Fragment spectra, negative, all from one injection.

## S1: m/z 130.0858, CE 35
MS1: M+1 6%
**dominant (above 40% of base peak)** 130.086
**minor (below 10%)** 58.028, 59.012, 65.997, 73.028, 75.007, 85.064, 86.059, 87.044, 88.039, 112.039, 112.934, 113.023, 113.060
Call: Tentative formulas, best first: C6H12NO2- (74% of fragment height). Under C6H12NO2-: main product ions: 88.039 C3H6NO2-, 87.044 C4H7O2-, 85.064 C5H9O-, 73.028 C3H5O2-, 59.012 C2H3O2-, 58.028 C2H4NO-. Mass differences fit C3H6 to 88.039, CH3NO to 85.064. It comes off at 11.4 min.

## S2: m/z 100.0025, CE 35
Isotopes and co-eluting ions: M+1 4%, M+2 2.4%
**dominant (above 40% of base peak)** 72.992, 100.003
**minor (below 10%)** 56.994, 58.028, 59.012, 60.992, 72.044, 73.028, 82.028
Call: Tentative formulas, best first: C3H2NO3- (49% of fragment height). Top candidate: [M-H]- of C3H3NO3. Mass differences fit HCN to 72.992. Small ions: 72.992 C2HO3-. It comes off at 11.4 min.

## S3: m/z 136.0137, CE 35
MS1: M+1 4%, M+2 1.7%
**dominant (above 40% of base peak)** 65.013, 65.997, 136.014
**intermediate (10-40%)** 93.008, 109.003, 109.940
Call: Mass differences fit HCN to 109.003, HNCO to 93.008. It comes off at 11.4 min.

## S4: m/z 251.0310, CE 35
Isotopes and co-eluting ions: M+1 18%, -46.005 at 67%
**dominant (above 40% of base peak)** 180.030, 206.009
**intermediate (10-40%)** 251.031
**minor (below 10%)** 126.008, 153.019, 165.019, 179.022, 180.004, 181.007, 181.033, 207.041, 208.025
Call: Tentative formulas, best first: C10H7N2O6- (84% of fragment height). Under C10H7N2O6-: fragments: 208.025 C9H6NO5-, 180.030 C8H6NO4-, 165.019 C8H5O4-, 153.019 C7H5O4-. Mass differences fit CH3NO to 206.009. It comes off at 11.5 min.

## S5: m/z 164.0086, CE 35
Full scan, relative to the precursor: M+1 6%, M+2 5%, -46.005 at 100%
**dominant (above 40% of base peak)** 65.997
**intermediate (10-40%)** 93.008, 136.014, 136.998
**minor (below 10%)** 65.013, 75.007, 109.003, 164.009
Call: Likely magnesium adduct ion: MgC5H4N2O3-. It comes off at 11.5 min.

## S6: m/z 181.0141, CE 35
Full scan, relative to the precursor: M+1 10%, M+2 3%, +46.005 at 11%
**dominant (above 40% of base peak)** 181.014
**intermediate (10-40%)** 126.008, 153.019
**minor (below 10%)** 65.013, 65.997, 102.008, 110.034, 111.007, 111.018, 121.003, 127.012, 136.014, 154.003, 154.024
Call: Likely magnesium adduct ion: MgC10H5O2-. It comes off at 11.5 min.

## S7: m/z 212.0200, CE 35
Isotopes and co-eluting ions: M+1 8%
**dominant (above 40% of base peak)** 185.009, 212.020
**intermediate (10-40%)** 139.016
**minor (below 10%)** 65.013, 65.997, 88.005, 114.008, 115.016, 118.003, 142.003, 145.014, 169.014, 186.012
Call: Tentative formulas, best first: C8H6NO6- (59% of fragment height). Top candidate: [M-H]- of C8H7NO6. Mass differences fit HCN to 185.009. It comes off at 11.6 min.

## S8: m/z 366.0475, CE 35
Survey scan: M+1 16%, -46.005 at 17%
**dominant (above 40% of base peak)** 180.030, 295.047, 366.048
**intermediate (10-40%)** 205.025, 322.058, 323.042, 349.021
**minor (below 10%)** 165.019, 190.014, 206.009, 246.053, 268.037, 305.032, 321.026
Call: Tentative formulas, best first: C15H13ClN3O6- (97% of fragment height). Mass differences fit NH3 to 349.021, HNCO to 323.042, CO2 to 322.058. It comes off at 11.6 min.

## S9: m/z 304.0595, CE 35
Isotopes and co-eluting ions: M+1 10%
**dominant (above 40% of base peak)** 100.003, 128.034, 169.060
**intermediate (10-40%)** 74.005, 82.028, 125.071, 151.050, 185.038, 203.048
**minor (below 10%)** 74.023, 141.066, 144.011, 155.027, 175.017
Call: Tentative formulas, best first: C10H14N3O6S- (100% of fragment height). Top candidate: [M-H]- of C10H15N3O6S. Under C10H14N3O6S-: assigned ions: 169.060 C7H9N2O3-, 100.003 C3H2NO3-. It comes off at 11.6 min.

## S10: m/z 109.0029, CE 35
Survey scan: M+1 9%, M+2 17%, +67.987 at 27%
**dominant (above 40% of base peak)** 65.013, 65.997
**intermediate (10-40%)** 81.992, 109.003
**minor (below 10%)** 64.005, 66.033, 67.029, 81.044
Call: Mass differences fit HCN to 81.992, HNCO to 65.997, CO2 to 65.013. It comes off at 11.6 min.

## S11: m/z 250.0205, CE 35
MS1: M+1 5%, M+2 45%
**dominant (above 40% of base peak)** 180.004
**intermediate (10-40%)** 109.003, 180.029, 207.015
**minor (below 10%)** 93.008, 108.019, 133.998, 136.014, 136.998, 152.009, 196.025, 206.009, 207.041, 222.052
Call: Mass differences fit HNCO to 207.015, C2H8NO4P to 109.003. It comes off at 11.6 min.

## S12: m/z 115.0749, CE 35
**dominant (above 40% of base peak)** 71.049, 115.075
**minor (below 10%)** 59.012, 69.033, 71.012, 72.044, 73.028, 73.039, 74.023, 87.055, 89.013, 97.028, 97.039, 98.023
Call: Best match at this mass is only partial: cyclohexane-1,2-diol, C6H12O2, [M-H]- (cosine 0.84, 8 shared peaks). Tentative formulas, best first: C6H11O2- (43% of fragment height). Mass differences fit C4H8 to 59.012. Small ions: 72.044 C3H6NO-, 71.012 C3H3O2-, 59.012 C2H3O2-. It comes off at 11.7 min.

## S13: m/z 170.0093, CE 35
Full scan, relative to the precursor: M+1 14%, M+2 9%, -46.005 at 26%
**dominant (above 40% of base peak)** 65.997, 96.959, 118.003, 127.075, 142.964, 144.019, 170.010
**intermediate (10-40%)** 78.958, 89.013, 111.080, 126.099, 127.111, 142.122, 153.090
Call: No annotation. It comes off at 11.7 min.

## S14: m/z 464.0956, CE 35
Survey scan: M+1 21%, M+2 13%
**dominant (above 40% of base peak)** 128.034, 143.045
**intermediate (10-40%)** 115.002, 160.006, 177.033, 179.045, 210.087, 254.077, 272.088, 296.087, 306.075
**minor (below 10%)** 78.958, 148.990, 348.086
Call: Tentative formulas, best first: C20H22N3O6S2- (100% of fragment height); C19H18N3O11- (93% of fragment height). Small ions: 143.045 C5H7N2O3-, 115.002 C4H3O4-. It comes off at 11.8 min.

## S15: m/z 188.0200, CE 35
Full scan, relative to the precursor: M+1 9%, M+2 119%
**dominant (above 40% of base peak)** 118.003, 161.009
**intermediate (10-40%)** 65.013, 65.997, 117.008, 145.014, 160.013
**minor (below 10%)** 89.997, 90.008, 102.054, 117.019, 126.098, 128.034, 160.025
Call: Mass differences fit HCN to 161.009, HNCO to 145.014. It comes off at 11.8 min.

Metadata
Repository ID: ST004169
